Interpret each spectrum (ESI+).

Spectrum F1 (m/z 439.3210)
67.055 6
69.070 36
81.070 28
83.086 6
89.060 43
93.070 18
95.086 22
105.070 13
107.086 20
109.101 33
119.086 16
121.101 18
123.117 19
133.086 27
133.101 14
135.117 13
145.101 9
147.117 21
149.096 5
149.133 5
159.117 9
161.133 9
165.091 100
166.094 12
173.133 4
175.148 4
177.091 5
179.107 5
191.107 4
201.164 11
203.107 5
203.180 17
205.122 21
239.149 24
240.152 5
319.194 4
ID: Tentative composition C29H43O3+. Class: Prenol lipids. Confidence 0.83. Eluted at 366 s.
Fragment ions: 205.122 = C13H17O2+ | 203.180 = C15H23+ | 203.107 = C13H15O2+ | 201.164 = C15H21+ | 179.107 = C11H15O2+ | 177.091 = C11H13O2+ | 173.133 = C13H17+ | 165.091 = C10H13O2+ | 161.133 = C12H17+ | 159.117 = C12H15+ | 149.133 = C11H17+ | 149.096 = C10H13O+ | 147.117 = C11H15+ | 145.101 = C11H13+ | 135.117 = C10H15+ | 133.101 = C10H13+ | 123.117 = C9H15+ | 119.086 = C9H11+ | 109.101 = C8H13+ | 107.086 = C8H11+ | 105.070 = C8H9+ | 95.086 = C7H11+ | 93.070 = C7H9+ | 83.086 = C6H11+ | 81.070 = C6H9+ | 69.070 = C5H9+ | 67.055 = C5H7+

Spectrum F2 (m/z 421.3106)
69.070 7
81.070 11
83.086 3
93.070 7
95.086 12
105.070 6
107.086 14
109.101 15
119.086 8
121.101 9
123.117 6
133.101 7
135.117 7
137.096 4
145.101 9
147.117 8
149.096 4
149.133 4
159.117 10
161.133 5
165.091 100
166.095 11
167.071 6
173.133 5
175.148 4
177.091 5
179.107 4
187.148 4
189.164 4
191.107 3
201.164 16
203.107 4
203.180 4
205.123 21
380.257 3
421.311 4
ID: Tentative composition C29H41O2+. Confidence 0.76. Eluted at 366 s.
Possible structures (probability): 19% CC(C)=CCCC(C)=CC=CC(C)=CC=CC1(C)CCc2c(C)c(O)c(C)c(C)c2O1 as [M+H]+ | 5% COc1cc(C)c(OC)c(CC=C(C)CC(O)C=C(C)CCC=C(C)C(O)CC=C(C)C)c1 as [M+H-2H2O]+ (in silico) | 3% CC(=CCCC(C)=CCCC1(C)CCc2c(C)c(O)c(C)c(C)c2O1)CCC=C(CO)CO as [M+H-2H2O]+ | 73% other
Fragment ions: 421.311 = C29H41O2+ (precursor) | 205.123 = C13H17O2+ | 203.180 = C15H23+ | 201.164 = C15H21+ | 187.148 = C14H19+ | 177.091 = C11H13O2+ | 175.148 = C13H19+ | 173.133 = C13H17+ | 165.091 = C10H13O2+ | 161.133 = C12H17+ | 159.117 = C12H15+ | 149.096 = C10H13O+ | 147.117 = C11H15+ | 145.101 = C11H13+ | 135.117 = C10H15+ | 133.101 = C10H13+ | 123.117 = C9H15+ | 119.086 = C9H11+ | 109.101 = C8H13+ | 107.086 = C8H11+ | 105.070 = C8H9+ | 95.086 = C7H11+ | 93.070 = C7H9+ | 81.070 = C6H9+ | 69.070 = C5H9+

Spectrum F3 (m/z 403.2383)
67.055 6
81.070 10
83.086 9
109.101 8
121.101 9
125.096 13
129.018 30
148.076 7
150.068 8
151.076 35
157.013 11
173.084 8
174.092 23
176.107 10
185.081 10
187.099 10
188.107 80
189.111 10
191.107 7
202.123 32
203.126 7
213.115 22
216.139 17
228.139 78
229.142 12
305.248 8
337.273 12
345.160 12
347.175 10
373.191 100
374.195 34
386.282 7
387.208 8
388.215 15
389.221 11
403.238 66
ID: Ranked ion formulas (unconfirmed): C26H31N2O2+ (72% of fragment height). If right, neutral C26H30N2O2, [M+H]+. If C26H31N2O2+: assigned ions: 387.208 C25H27N2O2+, 373.191 C24H25N2O2+, 347.175 C22H23N2O2+, 345.160 C22H21N2O2+, 228.139 C15H18NO+, 216.139 C14H18NO+, 202.123 C13H16NO+, 191.107 C12H15O2+, 188.107 C12H14NO+, 176.107 C11H14NO+, 174.092 C11H12NO+, 151.076 C9H11O2+, 148.076 C9H10NO+, 125.096 C8H13O+, 109.101 C8H13+, 83.086 C6H11+, 81.070 C6H9+, 67.055 C5H7+. Eluted at 367 s.

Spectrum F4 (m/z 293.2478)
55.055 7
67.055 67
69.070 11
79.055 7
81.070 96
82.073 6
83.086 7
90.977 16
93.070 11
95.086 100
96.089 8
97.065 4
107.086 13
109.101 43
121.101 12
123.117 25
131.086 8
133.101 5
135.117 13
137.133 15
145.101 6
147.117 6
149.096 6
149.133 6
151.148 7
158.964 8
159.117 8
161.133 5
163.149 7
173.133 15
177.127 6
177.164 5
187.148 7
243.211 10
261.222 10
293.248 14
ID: A weak lead: FA 18:3 methyl ester, C19H32O2, [M+H]+. Confidence 0.84. Eluted at 368 s.
Fragment ions: 293.248 = C19H33O2+ (precursor) | 261.222 = C18H29O+ loss of CH4O | 243.211 = C18H27+ loss of CH6O2 | 177.164 = C13H21+ | 177.127 = C12H17O+ | 163.149 = C12H19+ | 161.133 = C12H17+ | 159.117 = C12H15+ | 151.148 = C11H19+ | 149.133 = C11H17+ | 149.096 = C10H13O+ | 147.117 = C11H15+ | 145.101 = C11H13+ | 137.133 = C10H17+ | 135.117 = C10H15+ | 133.101 = C10H13+ | 131.086 = C10H11+ | 123.117 = C9H15+ | 109.101 = C8H13+ | 107.086 = C8H11+ | 97.065 = C6H9O+ | 95.086 = C7H11+ | 93.070 = C7H9+ | 83.086 = C6H11+ | 81.070 = C6H9+ | 79.055 = C6H7+ | 69.070 = C5H9+ | 67.055 = C5H7+ | 55.055 = C4H7+

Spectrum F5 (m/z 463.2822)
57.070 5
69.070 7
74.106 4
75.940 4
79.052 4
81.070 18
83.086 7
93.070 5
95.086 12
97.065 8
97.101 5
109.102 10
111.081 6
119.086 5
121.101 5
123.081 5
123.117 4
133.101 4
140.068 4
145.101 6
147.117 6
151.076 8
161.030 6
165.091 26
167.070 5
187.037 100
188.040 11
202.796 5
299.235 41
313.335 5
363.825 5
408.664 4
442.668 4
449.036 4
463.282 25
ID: Tentative composition C28H40NaO4+. Confidence 0.59. Eluted at 368 s.
Fragment ions: 463.282 = C28H40NaO4+ (precursor) | 299.235 = C19H32NaO+ | 187.037 = C9H8NaO3+ | 167.070 = C9H11O3+ | 165.091 = C10H13O2+ | 151.076 = C9H11O2+ | 147.117 = C11H15+ | 145.101 = C11H13+ | 133.101 = C10H13+ | 123.117 = C9H15+ | 123.081 = C8H11O+ | 119.086 = C9H11+ | 111.081 = C7H11O+ | 109.102 = C8H13+ | 97.101 = C7H13+ | 97.065 = C6H9O+ | 95.086 = C7H11+ | 93.070 = C7H9+ | 83.086 = C6H11+ | 81.070 = C6H9+ | 69.070 = C5H9+ | 57.070 = C4H9+

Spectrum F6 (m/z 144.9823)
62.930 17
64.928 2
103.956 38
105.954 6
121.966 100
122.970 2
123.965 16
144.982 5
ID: Likely inorganic or metal-containing ion. Confidence 0.80. Eluted at 369 s.

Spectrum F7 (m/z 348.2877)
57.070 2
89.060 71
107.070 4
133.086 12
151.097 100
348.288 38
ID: Low-mass fragments fit 151.097 C6H15O4+, 133.086 C6H13O3+, 89.060 C4H9O2+. Often a marker: 89.060 (polyethylene glycol unit); isomers are possible. Eluted at 370 s.

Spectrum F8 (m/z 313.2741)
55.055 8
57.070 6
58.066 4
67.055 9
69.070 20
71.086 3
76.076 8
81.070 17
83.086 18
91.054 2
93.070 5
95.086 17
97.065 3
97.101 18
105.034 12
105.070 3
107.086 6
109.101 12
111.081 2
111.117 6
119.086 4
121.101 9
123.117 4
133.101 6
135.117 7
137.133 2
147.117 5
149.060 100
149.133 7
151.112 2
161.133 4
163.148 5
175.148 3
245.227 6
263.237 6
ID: Ion formula C19H37O3+; adduct and structure open. Eluted at 370 s.

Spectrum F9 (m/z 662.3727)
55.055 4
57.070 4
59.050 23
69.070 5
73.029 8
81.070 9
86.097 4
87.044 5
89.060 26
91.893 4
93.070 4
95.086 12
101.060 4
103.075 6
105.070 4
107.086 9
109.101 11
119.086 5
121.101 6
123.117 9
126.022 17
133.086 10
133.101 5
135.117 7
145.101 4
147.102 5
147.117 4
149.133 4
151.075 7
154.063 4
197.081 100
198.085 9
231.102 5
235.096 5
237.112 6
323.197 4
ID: Tentative composition C36H56NO8S+. Confidence 0.71. Eluted at 370 s.
Possible structures for C36H55NO8S [M+H]+ (probability): 11% COc1c(O)c(C)c(CC=C(C)CCC=C(C)CCC=C(C)CCC=C(C)CCC=C(C)C(=O)NCCS(=O)(=O)O)c(O)c1OC (in silico) | 89% other
Fragment ions: 237.112 = C13H17O4+ | 235.096 = C13H15O4+ | 231.102 = C14H15O3+ | 197.081 = C10H13O4+ | 151.075 = C9H11O2+ | 147.102 = C7H15O3+ | 135.117 = C10H15+ | 133.101 = C10H13+ | 126.022 = C2H8NO3S+ | 123.117 = C9H15+ | 119.086 = C9H11+ | 109.101 = C8H13+ | 107.086 = C8H11+ | 105.070 = C8H9+ | 103.075 = C5H11O2+ | 101.060 = C5H9O2+ | 95.086 = C7H11+ | 87.044 = C4H7O2+ | 81.070 = C6H9+ | 73.029 = C3H5O2+ | 69.070 = C5H9+ | 59.050 = C3H7O+ | 57.070 = C4H9+ | 55.055 = C4H7+

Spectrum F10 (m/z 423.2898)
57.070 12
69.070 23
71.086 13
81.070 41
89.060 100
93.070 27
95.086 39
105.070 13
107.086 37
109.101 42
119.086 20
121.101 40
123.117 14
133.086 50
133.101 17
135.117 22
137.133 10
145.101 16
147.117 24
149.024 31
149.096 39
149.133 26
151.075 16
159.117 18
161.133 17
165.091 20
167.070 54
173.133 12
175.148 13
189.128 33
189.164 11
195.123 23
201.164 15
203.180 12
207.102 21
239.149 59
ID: Tentative composition C28H39O3+. Confidence 0.59. Eluted at 371 s.
Fragment ions: 207.102 = C12H15O3+ | 203.180 = C15H23+ | 201.164 = C15H21+ | 189.164 = C14H21+ | 189.128 = C13H17O+ | 175.148 = C13H19+ | 173.133 = C13H17+ | 167.070 = C9H11O3+ | 165.091 = C10H13O2+ | 161.133 = C12H17+ | 159.117 = C12H15+ | 151.075 = C9H11O2+ | 149.133 = C11H17+ | 149.096 = C10H13O+ | 149.024 = C8H5O3+ | 147.117 = C11H15+ | 145.101 = C11H13+ | 137.133 = C10H17+ | 135.117 = C10H15+ | 133.101 = C10H13+ | 123.117 = C9H15+ | 119.086 = C9H11+ | 109.101 = C8H13+ | 107.086 = C8H11+ | 105.070 = C8H9+ | 95.086 = C7H11+ | 93.070 = C7H9+ | 81.070 = C6H9+ | 71.086 = C5H11+ | 69.070 = C5H9+ | 57.070 = C4H9+

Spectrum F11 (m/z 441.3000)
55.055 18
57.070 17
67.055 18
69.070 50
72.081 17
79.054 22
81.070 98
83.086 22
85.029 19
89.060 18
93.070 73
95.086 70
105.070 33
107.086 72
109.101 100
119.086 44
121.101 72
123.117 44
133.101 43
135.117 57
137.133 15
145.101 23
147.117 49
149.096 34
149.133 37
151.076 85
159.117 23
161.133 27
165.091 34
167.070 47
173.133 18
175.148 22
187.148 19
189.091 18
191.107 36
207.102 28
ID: Tentative composition C28H41O4+. Confidence 0.69. Eluted at 371 s.
Possible structures for C28H40O4 [M+H]+ (probability): 33% 13'-carboxy-gamma-tocotrienol, CC(=CCCC(C)=CCCC1(C)CCc2cc(O)c(C)c(C)c2O1)CCC=C(C)C(=O)O | 5% CC(=CCCC1(C)CCc2cc(O)cc(C)c2O1)CCC=C(C)CC(C)C=C(C)C(=O)O | 3% CC(=CCCC(C)=CCCC1(C)CCc2c(C)c(O)cc(C)c2O1)CCC=C(C)C(=O)O | 59% other
Fragment ions: 207.102 = C12H15O3+ | 191.107 = C12H15O2+ | 189.091 = C12H13O2+ | 187.148 = C14H19+ | 175.148 = C13H19+ | 173.133 = C13H17+ | 167.070 = C9H11O3+ | 165.091 = C10H13O2+ | 161.133 = C12H17+ | 159.117 = C12H15+ | 151.076 = C9H11O2+ | 149.133 = C11H17+ | 149.096 = C10H13O+ | 147.117 = C11H15+ | 145.101 = C11H13+ | 137.133 = C10H17+ | 135.117 = C10H15+ | 133.101 = C10H13+ | 123.117 = C9H15+ | 119.086 = C9H11+ | 109.101 = C8H13+ | 107.086 = C8H11+ | 105.070 = C8H9+ | 95.086 = C7H11+ | 93.070 = C7H9+ | 85.029 = C4H5O2+ | 83.086 = C6H11+ | 81.070 = C6H9+ | 79.054 = C6H7+ | 69.070 = C5H9+ | 67.055 = C5H7+ | 57.070 = C4H9+ | 55.055 = C4H7+

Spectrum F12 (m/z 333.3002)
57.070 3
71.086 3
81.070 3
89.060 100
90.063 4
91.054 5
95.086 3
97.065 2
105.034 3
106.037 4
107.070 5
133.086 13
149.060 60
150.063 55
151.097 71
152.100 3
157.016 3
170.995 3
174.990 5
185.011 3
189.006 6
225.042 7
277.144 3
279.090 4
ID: Tentatively 2-[2-(2-tridecoxyethoxy)ethoxy]ethanol, CCCCCCCCCCCCCOCCOCCOCCO or a related isomer (C19H40O4, [M+H]+). A better scan would help confirm this. Confidence 0.57. Eluted at 372 s.
Possible structures for C19H40O4 [M+H]+ (probability): 57% 2-[2-(2-tridecoxyethoxy)ethoxy]ethanol, CCCCCCCCCCCCCOCCOCCOCCO | 43% other
Fragment ions: 151.097 = C6H15O4+ | 107.070 = C4H11O3+ | 91.054 = C7H7+

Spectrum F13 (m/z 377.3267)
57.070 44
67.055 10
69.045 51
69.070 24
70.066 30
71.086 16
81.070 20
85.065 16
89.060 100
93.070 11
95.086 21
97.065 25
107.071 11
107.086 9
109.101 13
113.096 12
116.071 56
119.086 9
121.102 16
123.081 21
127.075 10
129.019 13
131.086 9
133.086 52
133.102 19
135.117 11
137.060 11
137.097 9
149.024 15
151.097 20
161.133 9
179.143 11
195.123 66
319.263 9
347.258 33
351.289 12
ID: Low-mass fragments fit 161.133 C12H17+, 151.097 C6H15O4+, 137.097 C9H13O+, 137.060 C8H9O2+, 135.117 C10H15+, 133.102 C10H13+, 133.086 C6H13O3+, 131.086 C10H11+, 129.019 C5H5O4+, 127.075 C7H11O2+, 123.081 C8H11O+, 119.086 C9H11+, 116.071 C5H10NO2+, 113.096 C7H13O+, 109.101 C8H13+, 107.086 C8H11+, 107.071 C4H11O3+, 97.065 C6H9O+, 95.086 C7H11+, 93.070 C7H9+, 89.060 C4H9O2+, 85.065 C5H9O+, 81.070 C6H9+, 71.086 C5H11+, 70.066 C4H8N+, 69.070 C5H9+, 69.045 C3H5N2+, 67.055 C5H7+, 57.070 C4H9+. Often a marker: 133.086 (polyethylene glycol unit), 89.060 (polyethylene glycol unit), 70.066 (proline immonium); isomers are possible. Eluted at 372 s.

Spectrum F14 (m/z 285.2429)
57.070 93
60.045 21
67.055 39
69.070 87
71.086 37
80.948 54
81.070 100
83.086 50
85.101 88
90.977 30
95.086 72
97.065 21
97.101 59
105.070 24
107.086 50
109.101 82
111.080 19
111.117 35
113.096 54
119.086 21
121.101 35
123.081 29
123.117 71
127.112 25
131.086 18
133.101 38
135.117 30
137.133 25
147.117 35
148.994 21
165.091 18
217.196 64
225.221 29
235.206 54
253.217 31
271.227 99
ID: Ion C17H33O3+, likely [M+H]+ of C17H32O3; structure open. Confidence 0.82. Eluted at 373 s.
Fragment ions: 271.227 = C16H31O3+ loss of CH2 | 253.217 = C16H29O2+ loss of CH4O | 235.206 = C16H27O+ loss of CH6O2 | 225.221 = C15H29O+ loss of C2H4O2 | 217.196 = C16H25+ loss of CH8O3 | 147.117 = C11H15+ | 137.133 = C10H17+ | 135.117 = C10H15+ | 133.101 = C10H13+ | 131.086 = C10H11+ | 127.112 = C8H15O+ | 123.117 = C9H15+ | 123.081 = C8H11O+ | 119.086 = C9H11+ | 113.096 = C7H13O+ | 111.117 = C8H15+ | 111.080 = C7H11O+ | 109.101 = C8H13+ | 107.086 = C8H11+ | 105.070 = C8H9+ | 97.101 = C7H13+ | 97.065 = C6H9O+ | 95.086 = C7H11+ | 85.101 = C6H13+ | 83.086 = C6H11+ | 81.070 = C6H9+ | 71.086 = C5H11+ | 69.070 = C5H9+ | 67.055 = C5H7+ | 57.070 = C4H9+

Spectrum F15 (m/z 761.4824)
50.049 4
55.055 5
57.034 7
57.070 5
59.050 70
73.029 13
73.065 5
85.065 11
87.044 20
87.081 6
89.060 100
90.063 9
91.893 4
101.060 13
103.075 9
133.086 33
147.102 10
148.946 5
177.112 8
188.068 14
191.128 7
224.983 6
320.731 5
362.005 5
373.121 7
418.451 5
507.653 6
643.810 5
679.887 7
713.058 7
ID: Ion C42H66N4NaO7+, likely [M+Na]+ of C42H66N4O7; structure open. This ion alone may not settle the call. Confidence 0.86. Eluted at 374 s.
Fragment ions: 188.068 = C9H11NNaO2+ | 147.102 = C7H15O3+ | 103.075 = C5H11O2+ | 101.060 = C5H9O2+ | 87.081 = C5H11O+ | 87.044 = C4H7O2+ | 85.065 = C5H9O+ | 73.065 = C4H9O+ | 73.029 = C3H5O2+ | 59.050 = C3H7O+ | 57.070 = C4H9+ | 57.034 = C3H5O+ | 55.055 = C4H7+

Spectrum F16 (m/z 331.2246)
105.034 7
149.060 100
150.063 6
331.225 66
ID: Tentative composition C19H32NaO3+. This ion alone may not settle the call. Confidence 0.83. Eluted at 374 s.
Fragment ions: 331.225 = C19H32NaO3+ (precursor) | 149.060 = C9H9O2+ | 105.034 = C7H5O+

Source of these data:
Species: Mus musculus
MS platform: Q Exactive
Study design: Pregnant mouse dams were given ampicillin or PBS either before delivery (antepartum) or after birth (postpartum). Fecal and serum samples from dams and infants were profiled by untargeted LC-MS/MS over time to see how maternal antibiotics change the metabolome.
Method: C18 positive mode DDA Q Exactive
Material: feces
Dataset: Maternal Infant Mouse Antibiotics
